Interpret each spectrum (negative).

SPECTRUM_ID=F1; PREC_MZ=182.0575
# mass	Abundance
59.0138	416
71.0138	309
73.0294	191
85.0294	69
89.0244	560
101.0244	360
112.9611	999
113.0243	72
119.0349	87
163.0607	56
Fragments with one fitting formula: 119.0349 C4H7O4-, 113.0243 C5H5O3-, 101.0244 C4H5O3-, 89.0244 C3H5O3-, 85.0294 C4H5O2-, 73.0294 C3H5O2-, 71.0138 C3H3O2-, 59.0138 C2H3O2-. Formula: undetermined. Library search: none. The spectrum may be mixed. Retention 4.7 min. CE 30.

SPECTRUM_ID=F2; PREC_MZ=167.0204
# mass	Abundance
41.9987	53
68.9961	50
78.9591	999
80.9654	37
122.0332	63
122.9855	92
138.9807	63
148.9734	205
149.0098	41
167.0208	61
Reads as inorganic or metal-containing ion. The spectrum may be mixed. Retention 4.7 min. CE 30.

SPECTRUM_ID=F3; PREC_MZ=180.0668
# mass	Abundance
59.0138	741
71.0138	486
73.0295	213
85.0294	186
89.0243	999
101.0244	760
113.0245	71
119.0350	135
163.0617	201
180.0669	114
Fragments with one fitting formula: 113.0245 C5H5O3-, 101.0244 C4H5O3-, 85.0294 C4H5O2-, 73.0295 C3H5O2-, 71.0138 C3H3O2-, 59.0138 C2H3O2-. Formula: undetermined. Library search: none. The spectrum may be mixed. Retention 4.8 min. CE 30.

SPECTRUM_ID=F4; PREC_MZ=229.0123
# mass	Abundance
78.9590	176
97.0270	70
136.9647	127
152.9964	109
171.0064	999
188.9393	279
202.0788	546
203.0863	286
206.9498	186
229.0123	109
Ion formula probably C5H10O8P-. Retention 4.8 min. CE 30.
Annotated peaks: 78.9590: O3P-; 136.9647: C2H2O5P- (loss of C3H8O3); 152.9964: C3H6O5P- (loss of C2H4O3); 171.0064: C3H8O6P- (loss of C2H2O2); 229.0123: C5H10O8P- (precursor)

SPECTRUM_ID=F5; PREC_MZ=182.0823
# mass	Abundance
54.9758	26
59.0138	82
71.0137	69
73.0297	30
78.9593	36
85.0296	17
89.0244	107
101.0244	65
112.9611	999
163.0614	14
Composition C9H12NO3-; not identified further. Another ion of the same compound would help confirm this. Some main peaks are unassigned, so the spectrum may be mixed. The spectrum may be mixed. Retention 4.8 min. CE 30.

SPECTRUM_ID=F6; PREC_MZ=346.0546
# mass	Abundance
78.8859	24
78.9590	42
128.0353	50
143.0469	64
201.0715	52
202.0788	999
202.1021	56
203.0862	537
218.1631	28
Ion formula probably C10H13N5O7P-. Some main peaks are unassigned, so the spectrum may be mixed. The spectrum may be mixed. Retention 4.8 min. CE 30.

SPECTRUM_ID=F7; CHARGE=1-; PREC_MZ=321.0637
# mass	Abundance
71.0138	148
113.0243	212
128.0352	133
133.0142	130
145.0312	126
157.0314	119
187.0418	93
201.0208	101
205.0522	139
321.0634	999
Precursor loses C6H8O6 to 145.0312. Fragments with one fitting formula: 128.0352 C5H6NO3-, 113.0243 C5H5O3-, 71.0138 C3H3O2-. Formula: undetermined. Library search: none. Retention 4.8 min. CE 30.

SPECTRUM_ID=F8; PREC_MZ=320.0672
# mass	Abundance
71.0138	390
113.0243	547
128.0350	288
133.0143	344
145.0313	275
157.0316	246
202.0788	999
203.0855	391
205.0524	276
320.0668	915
Fragments with one fitting formula: 128.0350 C5H6NO3-, 113.0243 C5H5O3-, 71.0138 C3H3O2-. Formula: undetermined. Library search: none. Retention 4.8 min. CE 30.

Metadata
Instrument: Thermo Orbitrap Exploris 120
Study design: Untargeted metabolomics of wild-type and CRISPR TIGAR-knockout HT-29 Cl.16E goblet-like colon cells grown in bicarbonate-free DMEM with dialyzed serum. The design compares knockout with wild type, three biological replicates each, to see effects on the pentose phosphate pathway.
Run type: pooled QC
Run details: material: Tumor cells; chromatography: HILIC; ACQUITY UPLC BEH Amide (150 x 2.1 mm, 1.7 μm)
Project: Comparative Untargeted Metabolomics of TIGAR-Knockout and Control HT29 CL.16E Cells
